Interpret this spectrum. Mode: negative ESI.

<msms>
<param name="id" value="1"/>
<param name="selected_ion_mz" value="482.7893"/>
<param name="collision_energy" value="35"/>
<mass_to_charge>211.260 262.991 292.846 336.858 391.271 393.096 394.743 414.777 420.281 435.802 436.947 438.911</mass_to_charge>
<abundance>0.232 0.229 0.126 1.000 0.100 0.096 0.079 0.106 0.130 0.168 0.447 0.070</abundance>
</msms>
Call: Reads as inorganic or metal-containing ion. The spectrum may be mixed. Eluted at 537 s.

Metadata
Listed for the study as a whole: Petroselinum crispum, blank sample
Acquired on: LTQ-FT (Thermo Fisher Scientific)
Run details: tissue: shoot; organism: Petroselinum crispum; cultivar: Paramount; treatment: cultivation shelf grown, 15N labeled
Title: LC-MS analysis of parsley
Accession: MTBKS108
